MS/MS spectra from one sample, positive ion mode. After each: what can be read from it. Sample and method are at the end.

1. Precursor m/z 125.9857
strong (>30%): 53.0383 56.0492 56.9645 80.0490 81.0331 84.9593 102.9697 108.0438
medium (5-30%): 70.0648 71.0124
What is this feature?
Formula: undetermined. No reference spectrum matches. The spectrum may be mixed. Observed at 9.8 min. CE 35.

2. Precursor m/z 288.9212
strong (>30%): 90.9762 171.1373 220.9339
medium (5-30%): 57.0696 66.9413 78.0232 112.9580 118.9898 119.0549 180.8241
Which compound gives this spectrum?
Formula: undetermined. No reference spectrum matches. Observed at 9.9 min. CE 35.

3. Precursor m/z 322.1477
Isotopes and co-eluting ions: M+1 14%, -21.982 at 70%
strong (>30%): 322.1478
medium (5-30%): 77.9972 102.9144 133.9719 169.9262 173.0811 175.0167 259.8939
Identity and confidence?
Ion formula probably C12H21N5NaO4+. This scan alone may not settle the call. Observed at 9.9 min. CE 35.

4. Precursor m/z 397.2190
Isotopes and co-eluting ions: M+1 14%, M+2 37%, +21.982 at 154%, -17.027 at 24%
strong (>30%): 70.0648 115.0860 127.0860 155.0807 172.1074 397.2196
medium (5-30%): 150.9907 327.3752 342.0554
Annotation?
Ion C17H29N6O5+, likely [M+H]+ of C17H28N6O5; structure open. Confidence 0.78. Observed at 9.7 min. CE 35.
Structure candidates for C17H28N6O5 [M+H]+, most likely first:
0.16 NCC(=O)N1CCCC1C(=O)NC(CCC(N)=O)C(=O)N1CCCC1C(N)=O (in silico)
0.09 CC(NC(=O)C1CCCN1C(=O)CN)C(=O)NCC(=O)N1CCCC1C(N)=O
0.75 none of these
Peak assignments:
m/z 70.0648 C4H8N+
m/z 115.0860 C5H11N2O+
m/z 127.0860 C6H11N2O+
m/z 155.0807 C7H11N2O2+
m/z 172.1074 C7H14N3O2+
m/z 397.2196 C17H29N6O5+ (precursor)

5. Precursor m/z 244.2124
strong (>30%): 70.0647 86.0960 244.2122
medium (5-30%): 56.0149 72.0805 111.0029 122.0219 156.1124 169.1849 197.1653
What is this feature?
Ion C11H26N5O+, likely [M+H]+ of C11H25N5O; structure open. Confidence 0.90. The spectrum may be mixed. Observed at 9.7 min. CE 35.
Structure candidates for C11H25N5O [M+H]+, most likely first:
0.07 CC(C)CC(N)C(=O)NCCCCNC(=N)N (in silico)
0.06 CCC(C)C(N)C(=O)NCCCCNC(=N)N (in silico)
0.87 none of these
Peak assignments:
m/z 70.0647 C4H8N+
m/z 72.0805 C4H10N+
m/z 86.0960 C5H12N+
m/z 156.1124 C7H14N3O+ (loss of C4H12N2)
m/z 244.2122 C11H26N5O+ (precursor)

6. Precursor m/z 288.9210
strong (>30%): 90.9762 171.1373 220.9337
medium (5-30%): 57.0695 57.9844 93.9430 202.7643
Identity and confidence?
Formula: undetermined. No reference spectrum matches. Observed at 9.8 min. CE 35.

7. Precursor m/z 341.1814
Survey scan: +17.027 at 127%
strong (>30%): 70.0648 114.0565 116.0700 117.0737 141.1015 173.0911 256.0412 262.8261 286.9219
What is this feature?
Ion C15H25N4O5+, likely [M+H]+ of C15H24N4O5; structure open. Confidence 0.76. Observed at 9.9 min. CE 35.
Structure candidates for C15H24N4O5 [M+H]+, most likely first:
0.14 CC(NC(=O)C1CCCN1)C(=O)NCC(=O)N1CCCC1C(=O)O (in silico)
0.06 CC(N)C(=O)N1CCCC1C(=O)NCC(=O)N1CCCC1C(=O)O
0.04 O=C(CCNC(=O)C1CCCN1)NCC(=O)N1CCCC1C(=O)O
0.76 none of these
Peak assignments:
m/z 70.0648 C4H8N+
m/z 116.0700 C5H10NO2+
m/z 141.1015 C7H13N2O+
m/z 173.0911 C7H13N2O3+

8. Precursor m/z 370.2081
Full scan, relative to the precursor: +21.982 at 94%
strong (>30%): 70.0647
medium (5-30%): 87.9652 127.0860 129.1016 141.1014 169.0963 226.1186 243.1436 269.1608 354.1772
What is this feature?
Formula: undetermined. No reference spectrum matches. Observed at 9.9 min. CE 35.

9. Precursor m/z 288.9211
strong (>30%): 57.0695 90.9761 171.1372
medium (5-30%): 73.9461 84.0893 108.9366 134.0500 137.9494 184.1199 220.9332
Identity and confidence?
Formula: undetermined. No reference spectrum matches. Observed at 9.7 min. CE 35.

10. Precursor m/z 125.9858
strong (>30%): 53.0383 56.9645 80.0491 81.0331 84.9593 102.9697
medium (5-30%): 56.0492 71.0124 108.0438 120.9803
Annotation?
Formula: undetermined. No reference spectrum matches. The spectrum may be mixed. Observed at 9.9 min. CE 35.

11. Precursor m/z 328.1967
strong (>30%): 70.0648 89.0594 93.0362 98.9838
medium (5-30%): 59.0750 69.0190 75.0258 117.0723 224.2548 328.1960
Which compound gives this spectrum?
Ion formula probably C14H26N5O4+. This scan alone may not settle the call. Some main peaks are unassigned, so the spectrum may be mixed. The spectrum may be mixed. Observed at 9.8 min. CE 35.

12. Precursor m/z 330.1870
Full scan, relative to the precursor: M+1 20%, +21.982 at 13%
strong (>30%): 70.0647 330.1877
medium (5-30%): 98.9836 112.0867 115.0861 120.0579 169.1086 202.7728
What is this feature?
Ion C12H24N7O4+, likely [M+H]+ of C12H23N7O4; structure open. This scan alone may not settle the call. Confidence 0.92. Observed at 9.8 min. CE 35.
Peak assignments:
m/z 70.0647 C4H8N+
m/z 112.0867 C5H10N3+
m/z 115.0861 C5H11N2O+
m/z 330.1877 C12H24N7O4+ (precursor)

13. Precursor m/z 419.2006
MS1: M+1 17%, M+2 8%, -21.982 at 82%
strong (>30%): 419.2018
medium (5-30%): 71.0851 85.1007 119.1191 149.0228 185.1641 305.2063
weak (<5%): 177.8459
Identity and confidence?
Ion C17H28N6NaO5+, likely [M+Na]+ of C17H28N6O5; structure open. This ion alone may not settle the call. Confidence 0.75. Observed at 9.7 min. CE 35.
Peak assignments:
m/z 71.0851 C5H11+
m/z 85.1007 C6H13+
m/z 149.0228 C8H5O3+
m/z 185.1641 C10H21N2O+
m/z 305.2063 C15H25N6O+
m/z 419.2018 C17H28N6NaO5+ (precursor)

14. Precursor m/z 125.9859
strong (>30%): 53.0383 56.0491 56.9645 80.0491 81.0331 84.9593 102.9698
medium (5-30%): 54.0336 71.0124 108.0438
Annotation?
Formula: undetermined. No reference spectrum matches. The spectrum may be mixed. Observed at 9.8 min. CE 35.

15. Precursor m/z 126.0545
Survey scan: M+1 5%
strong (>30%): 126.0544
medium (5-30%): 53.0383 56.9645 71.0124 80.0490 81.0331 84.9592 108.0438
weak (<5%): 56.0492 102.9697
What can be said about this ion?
Ion C6H8NO2+, likely [M+H]+ of C6H7NO2; structure open. Confidence 0.80. Observed at 9.9 min. CE 35.
Structure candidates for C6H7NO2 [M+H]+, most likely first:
0.09 7-methyl-4H-1,4-oxazepin-5-one, CC1=CC(=O)NC=CO1
0.06 2-methyl-4H-1,4-oxazepin-5-one, CC1=CNC(=O)C=CO1
0.04 Cc1occc(=O)c1N (in silico)
0.03 2-methyl-1,4-oxazepin-6-ol, CC1=CN=CC(O)=CO1
0.03 Cc1c(N)occc1=O (in silico)
0.75 none of these
Peak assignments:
m/z 53.0383 C4H5+ (loss of C2H3NO2)
m/z 56.0492 C3H6N+ (loss of C3H2O2)
m/z 71.0124 C3H3O2+ (loss of C3H5N)
m/z 80.0490 C5H6N+ (loss of CH2O2)
m/z 81.0331 C5H5O+ (loss of CH3NO)
m/z 108.0438 C6H6NO+ (loss of H2O)
m/z 126.0544 C6H8NO2+ (precursor)

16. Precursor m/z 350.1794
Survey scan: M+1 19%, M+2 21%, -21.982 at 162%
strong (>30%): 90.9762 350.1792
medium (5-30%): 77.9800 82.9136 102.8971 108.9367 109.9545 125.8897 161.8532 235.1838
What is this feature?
Ion formula probably C14H25N5NaO4+. This ion alone may not settle the call. Observed at 9.7 min. CE 35.

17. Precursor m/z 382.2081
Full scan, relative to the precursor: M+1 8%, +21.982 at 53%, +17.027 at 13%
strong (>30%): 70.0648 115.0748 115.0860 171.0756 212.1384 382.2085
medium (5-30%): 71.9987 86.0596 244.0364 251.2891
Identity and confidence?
Ion formula probably C17H28N5O5+. This scan alone may not settle the call. Confidence 0.73. Observed at 9.9 min. CE 35.
Structure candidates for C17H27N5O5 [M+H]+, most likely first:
0.10 NC(=O)C1CCCN1C(=O)CNC(=O)C1CC(O)CN1C(=O)C1CCCN1 (in silico)
0.90 none of these
Peak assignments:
m/z 70.0648 C4H8N+
m/z 86.0596 C4H8NO+
m/z 115.0748 C6H11O2+
m/z 115.0860 C5H11N2O+
m/z 171.0756 C7H11N2O3+
m/z 212.1384 C10H18N3O2+
m/z 382.2085 C17H28N5O5+ (precursor)

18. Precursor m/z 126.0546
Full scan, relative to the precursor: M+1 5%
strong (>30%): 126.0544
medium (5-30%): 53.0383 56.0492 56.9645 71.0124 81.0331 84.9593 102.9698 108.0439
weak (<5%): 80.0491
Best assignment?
Ion C6H8NO2+, likely [M+H]+ of C6H7NO2; structure open. Confidence 0.80. Observed at 9.8 min. CE 35.
Structure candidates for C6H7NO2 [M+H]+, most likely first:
0.09 7-methyl-4H-1,4-oxazepin-5-one, CC1=CC(=O)NC=CO1
0.06 2-methyl-4H-1,4-oxazepin-5-one, CC1=CNC(=O)C=CO1
0.04 Cc1occc(=O)c1N (in silico)
0.03 2-methyl-1,4-oxazepin-6-ol, CC1=CN=CC(O)=CO1
0.03 Cc1c(N)occc1=O (in silico)
0.75 none of these
Peak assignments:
m/z 53.0383 C4H5+ (loss of C2H3NO2)
m/z 56.0492 C3H6N+ (loss of C3H2O2)
m/z 71.0124 C3H3O2+ (loss of C3H5N)
m/z 80.0491 C5H6N+ (loss of CH2O2)
m/z 81.0331 C5H5O+ (loss of CH3NO)
m/z 108.0439 C6H6NO+ (loss of H2O)
m/z 126.0544 C6H8NO2+ (precursor)

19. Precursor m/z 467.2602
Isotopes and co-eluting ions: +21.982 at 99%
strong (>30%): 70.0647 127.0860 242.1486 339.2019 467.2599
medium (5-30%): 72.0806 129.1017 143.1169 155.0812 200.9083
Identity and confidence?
Formula: undetermined. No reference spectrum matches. Observed at 9.9 min. CE 35.

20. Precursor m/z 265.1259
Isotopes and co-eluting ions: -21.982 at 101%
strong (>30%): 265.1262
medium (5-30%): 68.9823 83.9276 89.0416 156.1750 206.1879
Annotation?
Ion formula probably C10H18N4NaO3+. This scan alone may not settle the call. Observed at 9.7 min. CE 35.

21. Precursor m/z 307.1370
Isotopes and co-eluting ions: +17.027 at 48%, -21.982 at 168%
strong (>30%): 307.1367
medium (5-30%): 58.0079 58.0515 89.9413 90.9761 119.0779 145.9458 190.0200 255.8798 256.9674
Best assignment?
Ion formula probably C12H20N4NaO4+. This scan alone may not settle the call. Observed at 9.9 min. CE 35.

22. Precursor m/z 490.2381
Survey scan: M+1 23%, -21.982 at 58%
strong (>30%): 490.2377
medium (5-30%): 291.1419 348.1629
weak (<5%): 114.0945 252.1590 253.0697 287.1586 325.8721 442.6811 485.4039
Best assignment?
Ion formula probably C20H33N7NaO6+. This ion alone may not settle the call. Confidence 0.58. Observed at 9.8 min. CE 35.
Peak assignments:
m/z 252.1590 C14H22NO3+
m/z 253.0697 C12H13O6+
m/z 291.1419 C12H20N4NaO3+
m/z 348.1629 C14H23N5NaO4+
m/z 490.2377 C20H33N7NaO6+ (precursor)

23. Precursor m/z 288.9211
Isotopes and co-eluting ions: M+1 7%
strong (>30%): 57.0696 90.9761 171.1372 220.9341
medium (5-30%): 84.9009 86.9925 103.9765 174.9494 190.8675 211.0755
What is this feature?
Formula: undetermined. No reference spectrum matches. Observed at 9.9 min. CE 35.

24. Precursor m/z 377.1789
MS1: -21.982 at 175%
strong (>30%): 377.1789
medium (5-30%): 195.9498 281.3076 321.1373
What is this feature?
The ion is C16H26N4NaO5+. This ion alone may not settle the call. Observed at 9.7 min. CE 35.

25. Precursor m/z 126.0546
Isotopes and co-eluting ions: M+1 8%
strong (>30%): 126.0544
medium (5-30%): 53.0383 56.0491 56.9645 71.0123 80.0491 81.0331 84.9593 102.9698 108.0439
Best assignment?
The ion is C6H8NO2+. May be an in-source fragment. Confidence 0.98. Observed at 9.8 min. CE 35.
Peak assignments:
m/z 53.0383 C4H5+ (loss of C2H3NO2)
m/z 56.0491 C3H6N+ (loss of C3H2O2)
m/z 71.0123 C3H3O2+ (loss of C3H5N)
m/z 80.0491 C5H6N+ (loss of CH2O2)
m/z 81.0331 C5H5O+ (loss of CH3NO)
m/z 108.0439 C6H6NO+ (loss of H2O)
m/z 126.0544 C6H8NO2+ (precursor)

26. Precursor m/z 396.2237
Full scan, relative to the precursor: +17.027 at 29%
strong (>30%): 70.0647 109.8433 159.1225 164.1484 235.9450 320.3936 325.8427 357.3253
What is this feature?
The ion is C18H30N5O5+. This scan alone may not settle the call. Some main peaks are unassigned, so the spectrum may be mixed. Observed at 9.9 min. CE 35.

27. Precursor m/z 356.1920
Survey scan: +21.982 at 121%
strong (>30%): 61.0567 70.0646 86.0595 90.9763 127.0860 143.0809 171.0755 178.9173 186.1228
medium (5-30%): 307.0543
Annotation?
Ion formula probably C15H26N5O5+. Confidence 0.81. Observed at 9.8 min. CE 35.
Structure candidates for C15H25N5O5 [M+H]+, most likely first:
0.14 CC(=O)NC(C)C(=O)NCC(=O)N1CCCC1C(=O)NC(C)C(N)=O
0.05 CC(=O)N1CCCC1C(=O)NC(C)C(=O)NC(C)C(=O)NCC(N)=O
0.81 none of these
Peak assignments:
m/z 70.0646 C4H8N+
m/z 86.0595 C4H8NO+
m/z 127.0860 C6H11N2O+
m/z 143.0809 C6H11N2O2+
m/z 171.0755 C7H11N2O3+
m/z 186.1228 C8H16N3O2+

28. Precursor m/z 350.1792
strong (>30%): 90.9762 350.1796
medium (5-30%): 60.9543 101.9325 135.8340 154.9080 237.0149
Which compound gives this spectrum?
Ion formula probably C14H25N5NaO4+. This ion alone may not settle the call. Some main peaks are unassigned, so the spectrum may be mixed. The spectrum may be mixed. Observed at 9.9 min. CE 35.

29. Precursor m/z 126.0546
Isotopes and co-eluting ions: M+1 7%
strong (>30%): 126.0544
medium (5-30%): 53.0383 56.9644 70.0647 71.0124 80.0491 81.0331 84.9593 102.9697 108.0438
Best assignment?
The ion is C6H8NO2+. May be an in-source fragment. Confidence 0.98. Observed at 9.7 min. CE 35.
Peak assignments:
m/z 53.0383 C4H5+ (loss of C2H3NO2)
m/z 70.0647 C4H8N+ (loss of C2O2)
m/z 71.0124 C3H3O2+ (loss of C3H5N)
m/z 80.0491 C5H6N+ (loss of CH2O2)
m/z 81.0331 C5H5O+ (loss of CH3NO)
m/z 108.0438 C6H6NO+ (loss of H2O)
m/z 126.0544 C6H8NO2+ (precursor)

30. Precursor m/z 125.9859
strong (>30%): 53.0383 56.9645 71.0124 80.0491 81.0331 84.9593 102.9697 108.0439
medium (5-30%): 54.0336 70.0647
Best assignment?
Formula: undetermined. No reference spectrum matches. The spectrum may be mixed. Observed at 9.7 min. CE 35.

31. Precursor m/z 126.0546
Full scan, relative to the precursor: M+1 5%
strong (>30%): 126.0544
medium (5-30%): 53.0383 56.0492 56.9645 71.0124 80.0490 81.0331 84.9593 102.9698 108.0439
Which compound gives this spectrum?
Ion C6H8NO2+, likely [M+H]+ of C6H7NO2; structure open. Confidence 0.80. Observed at 9.9 min. CE 35.
Structure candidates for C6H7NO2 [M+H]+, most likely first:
0.09 7-methyl-4H-1,4-oxazepin-5-one, CC1=CC(=O)NC=CO1
0.06 2-methyl-4H-1,4-oxazepin-5-one, CC1=CNC(=O)C=CO1
0.04 Cc1occc(=O)c1N (in silico)
0.03 2-methyl-1,4-oxazepin-6-ol, CC1=CN=CC(O)=CO1
0.03 Cc1c(N)occc1=O (in silico)
0.75 none of these
Peak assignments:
m/z 53.0383 C4H5+ (loss of C2H3NO2)
m/z 56.0492 C3H6N+ (loss of C3H2O2)
m/z 71.0124 C3H3O2+ (loss of C3H5N)
m/z 80.0490 C5H6N+ (loss of CH2O2)
m/z 81.0331 C5H5O+ (loss of CH3NO)
m/z 108.0439 C6H6NO+ (loss of H2O)
m/z 126.0544 C6H8NO2+ (precursor)

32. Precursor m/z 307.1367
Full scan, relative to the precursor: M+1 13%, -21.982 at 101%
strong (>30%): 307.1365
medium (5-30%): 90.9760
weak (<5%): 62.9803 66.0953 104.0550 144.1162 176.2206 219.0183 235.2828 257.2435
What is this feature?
Ion formula probably C12H20N4NaO4+. This scan alone may not settle the call. Observed at 9.9 min. CE 35.

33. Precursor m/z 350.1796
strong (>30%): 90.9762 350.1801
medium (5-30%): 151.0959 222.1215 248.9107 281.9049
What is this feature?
Ion formula probably C14H25N5NaO4+. This ion alone may not settle the call. The spectrum may be mixed. Observed at 9.8 min. CE 35.

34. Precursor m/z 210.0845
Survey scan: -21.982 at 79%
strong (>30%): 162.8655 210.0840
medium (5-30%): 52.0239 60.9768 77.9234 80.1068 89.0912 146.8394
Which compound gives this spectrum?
The ion is C7H13N3NaO3+. This ion alone may not settle the call. Some main peaks are unassigned, so the spectrum may be mixed. Observed at 9.9 min. CE 35.

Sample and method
Organism: Homo sapiens
Instrument: Obitrap ID-X Tribrid
Sample metadata: material: tibial bone; clinical group: deceased body donor; time: 834 days post-mortem; decomposition stage: Skeletonised; method: HILIC, positive ESI, metabolomics
Title: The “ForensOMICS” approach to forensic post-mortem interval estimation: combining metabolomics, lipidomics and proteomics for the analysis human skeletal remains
